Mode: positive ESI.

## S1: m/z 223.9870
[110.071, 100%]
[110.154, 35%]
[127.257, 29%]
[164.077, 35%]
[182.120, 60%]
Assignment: Reads as inorganic or metal-containing ion. This scan alone may not settle the call. Retention time: 36 s. CE 15.

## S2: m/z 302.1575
[101.060, 18%] [C5H9O2+]
[108.044, 8%] [C6H6NO+]
[111.027, 8%]
[113.107, 7%]
[114.090, 7%] [C6H12NO+]
[115.073, 15%]
[125.007, 10%] [C2H5O6+]
[125.059, 100%] [C7H9O2+]
[126.065, 9%]
[127.038, 12%] [C6H7O3+]
[127.049, 16%]
[129.055, 46%] [C6H9O3+]
[130.065, 17%] [C9H8N+]
[132.103, 14%] [C6H14NO2+]
[139.019, 20%]
[139.980, 7%]
[143.071, 11%] [C7H11O3+]
[143.119, 29%]
[144.101, 41%] [C7H14NO2+]
[145.059, 17%]
[149.069, 8%]
[151.093, 8%]
[156.098, 12%]
[157.100, 10%]
[158.057, 9%]
[163.073, 10%]
[167.015, 16%]
[168.017, 8%]
[172.075, 21%] [C11H10NO+]
[173.058, 8%]
[193.046, 11%]
[200.108, 9%] [C13H14NO+]
[227.094, 8%]
[241.104, 12%]
[247.117, 9%] [C11H19O6+]
[286.110, 11%]
Assignment: Tentative composition C14H24NO6+. This scan alone may not settle the call. Retention time: 112 s. CE 15.

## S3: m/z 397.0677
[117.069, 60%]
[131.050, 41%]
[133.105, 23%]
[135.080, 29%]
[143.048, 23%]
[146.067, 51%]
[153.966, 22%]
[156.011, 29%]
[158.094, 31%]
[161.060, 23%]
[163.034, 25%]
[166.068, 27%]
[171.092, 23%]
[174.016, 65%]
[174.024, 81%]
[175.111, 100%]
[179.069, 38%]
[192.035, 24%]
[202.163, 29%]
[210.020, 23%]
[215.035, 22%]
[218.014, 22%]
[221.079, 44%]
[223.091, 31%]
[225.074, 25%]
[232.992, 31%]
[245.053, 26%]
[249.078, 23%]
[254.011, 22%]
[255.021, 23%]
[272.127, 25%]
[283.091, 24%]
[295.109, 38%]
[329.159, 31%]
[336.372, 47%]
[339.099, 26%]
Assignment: Ranked ion formulas (unconfirmed): C14H18N2NaO8S+, score 0.13. Retention time: 142 s. CE 15.

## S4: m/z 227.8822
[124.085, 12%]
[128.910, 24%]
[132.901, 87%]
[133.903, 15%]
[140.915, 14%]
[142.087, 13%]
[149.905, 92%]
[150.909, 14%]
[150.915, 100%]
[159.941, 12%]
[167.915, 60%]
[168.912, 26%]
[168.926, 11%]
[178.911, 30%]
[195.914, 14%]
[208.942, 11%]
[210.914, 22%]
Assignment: Reads as inorganic or metal-containing ion. This scan alone may not settle the call. Retention time: 22 s. CE 15.

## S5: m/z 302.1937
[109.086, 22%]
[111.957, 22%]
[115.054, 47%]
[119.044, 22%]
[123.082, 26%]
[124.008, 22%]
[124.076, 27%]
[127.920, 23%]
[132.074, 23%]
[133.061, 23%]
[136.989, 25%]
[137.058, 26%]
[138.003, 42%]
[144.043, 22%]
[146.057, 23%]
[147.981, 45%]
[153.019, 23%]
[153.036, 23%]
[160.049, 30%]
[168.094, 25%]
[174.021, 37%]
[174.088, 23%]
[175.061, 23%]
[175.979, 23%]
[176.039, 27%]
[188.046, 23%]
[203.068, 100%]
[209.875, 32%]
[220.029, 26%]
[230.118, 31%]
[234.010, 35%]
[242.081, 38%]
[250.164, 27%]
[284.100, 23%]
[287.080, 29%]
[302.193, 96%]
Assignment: Unassigned. Retention time: 147 s. CE 15.

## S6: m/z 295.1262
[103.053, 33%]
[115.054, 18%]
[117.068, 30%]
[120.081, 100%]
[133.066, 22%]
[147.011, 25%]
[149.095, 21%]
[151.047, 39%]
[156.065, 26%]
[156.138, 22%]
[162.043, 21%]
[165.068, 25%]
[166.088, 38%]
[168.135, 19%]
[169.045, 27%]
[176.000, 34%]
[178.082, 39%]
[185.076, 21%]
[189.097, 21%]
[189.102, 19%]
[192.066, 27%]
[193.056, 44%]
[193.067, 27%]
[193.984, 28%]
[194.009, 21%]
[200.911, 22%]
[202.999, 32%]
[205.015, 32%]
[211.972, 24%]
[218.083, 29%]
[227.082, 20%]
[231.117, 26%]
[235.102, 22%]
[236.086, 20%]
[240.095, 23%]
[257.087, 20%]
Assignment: Ion formula C14H19N2O5+; adduct and structure open. This scan alone may not settle the call. Much of the strong signal is not assigned to this ion. Retention time: 126 s. CE 15.

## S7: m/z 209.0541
[108.043, 11%] [C6H6NO+]
[109.051, 6%]
[110.058, 5%]
[136.038, 6%]
[137.070, 10%] [C7H9N2O+]
[138.056, 11%] [C7H8NO2+]
[150.041, 26%]
[165.065, 100%] [C8H9N2O2+]
[166.069, 8%]
Assignment: Ion C9H9N2O4+, likely [M+H]+ of C9H8N2O4; structure open. Retention time: 49 s. CE 15.

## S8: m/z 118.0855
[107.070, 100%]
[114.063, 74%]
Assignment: Tentative composition C5H12NO2+. Much of the strong signal is not assigned to this ion. Retention time: 65 s. CE 15.

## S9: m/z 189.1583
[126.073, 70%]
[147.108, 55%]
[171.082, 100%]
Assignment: Tentative composition C9H21N2O2+. This scan alone may not settle the call. Much of the strong signal is not assigned to this ion. Retention time: 42 s. CE 15.

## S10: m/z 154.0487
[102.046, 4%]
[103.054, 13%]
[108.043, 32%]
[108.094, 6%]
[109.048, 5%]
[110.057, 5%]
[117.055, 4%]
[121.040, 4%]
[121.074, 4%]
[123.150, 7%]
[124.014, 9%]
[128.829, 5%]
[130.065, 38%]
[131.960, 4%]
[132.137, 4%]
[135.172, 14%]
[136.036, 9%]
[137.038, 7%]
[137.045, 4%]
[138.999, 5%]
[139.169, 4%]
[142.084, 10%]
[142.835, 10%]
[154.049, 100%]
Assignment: Ion formula C7H8NO3+; adduct and structure open. This scan alone may not settle the call. Retention time: 91 s. CE 15.

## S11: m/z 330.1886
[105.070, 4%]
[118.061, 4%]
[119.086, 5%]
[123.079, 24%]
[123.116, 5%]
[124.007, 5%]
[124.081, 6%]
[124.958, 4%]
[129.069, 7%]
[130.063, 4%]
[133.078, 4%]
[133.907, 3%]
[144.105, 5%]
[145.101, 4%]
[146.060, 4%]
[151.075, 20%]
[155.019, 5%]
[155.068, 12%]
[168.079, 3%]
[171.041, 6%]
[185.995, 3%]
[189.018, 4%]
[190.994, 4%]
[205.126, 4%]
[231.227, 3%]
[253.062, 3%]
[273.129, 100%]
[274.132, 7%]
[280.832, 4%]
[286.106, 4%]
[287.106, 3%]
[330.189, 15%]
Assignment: Ion formula C16H28NO6+; adduct and structure open. This scan alone may not settle the call. Much of the strong signal is not assigned to this ion. Retention time: 133 s. CE 15.

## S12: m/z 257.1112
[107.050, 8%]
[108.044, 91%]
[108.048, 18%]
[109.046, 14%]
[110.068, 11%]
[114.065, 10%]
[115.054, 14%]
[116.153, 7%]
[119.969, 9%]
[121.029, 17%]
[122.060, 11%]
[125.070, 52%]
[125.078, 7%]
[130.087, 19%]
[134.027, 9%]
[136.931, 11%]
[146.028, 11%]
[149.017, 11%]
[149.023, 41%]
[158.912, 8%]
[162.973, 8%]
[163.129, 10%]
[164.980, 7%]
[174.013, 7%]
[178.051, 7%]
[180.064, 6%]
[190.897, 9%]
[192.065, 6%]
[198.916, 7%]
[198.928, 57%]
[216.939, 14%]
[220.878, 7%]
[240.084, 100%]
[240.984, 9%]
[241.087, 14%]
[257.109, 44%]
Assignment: Tentative composition C11H17N2O5+. This scan alone may not settle the call. Retention time: 92 s. CE 15.

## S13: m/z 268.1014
[100.077, 14%] [C5H10NO+]
[106.066, 3%]
[114.064, 5%]
[119.034, 6%]
[122.020, 14%]
[122.024, 45%] [C6H4NO2+]
[130.055, 5%]
[130.907, 3%]
[135.935, 5%]
[136.061, 100%]
[137.062, 6%]
[139.045, 6%]
[139.052, 4%]
[140.034, 3%]
[145.989, 5%]
[148.005, 4%]
[148.076, 3%]
[148.927, 7%]
[149.976, 4%]
[160.003, 4%]
[161.106, 3%]
[165.053, 5%]
[168.939, 4%]
[171.980, 3%]
[182.932, 5%]
[198.987, 4%]
[210.875, 3%]
[212.887, 5%]
[257.025, 3%]
Assignment: Ion C10H14N5O4+, likely [M+H]+ of C10H13N5O4; structure open. This scan alone may not settle the call. Retention time: 93 s. CE 15.

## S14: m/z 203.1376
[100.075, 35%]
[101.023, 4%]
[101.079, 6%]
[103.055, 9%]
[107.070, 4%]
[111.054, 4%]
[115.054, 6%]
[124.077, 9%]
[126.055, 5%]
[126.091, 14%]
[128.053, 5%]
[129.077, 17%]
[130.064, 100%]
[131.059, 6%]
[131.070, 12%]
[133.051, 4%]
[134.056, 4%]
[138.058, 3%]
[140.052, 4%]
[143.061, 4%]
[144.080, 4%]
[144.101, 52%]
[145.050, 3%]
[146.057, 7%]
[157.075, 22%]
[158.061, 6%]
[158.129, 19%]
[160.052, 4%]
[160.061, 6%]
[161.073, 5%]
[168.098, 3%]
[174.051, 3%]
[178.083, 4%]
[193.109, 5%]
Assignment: Tentative composition C9H19N2O3+. This scan alone may not settle the call. Much of the strong signal is not assigned to this ion. Retention time: 47 s. CE 15.

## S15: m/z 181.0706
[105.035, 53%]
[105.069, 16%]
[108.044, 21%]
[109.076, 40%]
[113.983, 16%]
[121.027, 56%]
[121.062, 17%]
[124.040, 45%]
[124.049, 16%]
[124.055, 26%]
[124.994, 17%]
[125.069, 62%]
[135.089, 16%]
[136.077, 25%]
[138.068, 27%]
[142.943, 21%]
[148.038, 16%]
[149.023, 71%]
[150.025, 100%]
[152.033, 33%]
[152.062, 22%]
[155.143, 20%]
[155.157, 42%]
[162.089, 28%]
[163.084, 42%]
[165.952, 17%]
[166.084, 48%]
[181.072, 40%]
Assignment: Tentative composition C7H9N4O2+. This scan alone may not settle the call. Much of the strong signal is not assigned to this ion. The spectrum may be mixed. Retention time: 73 s. CE 15.

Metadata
Instrument: Waters SYNAPT G2-S
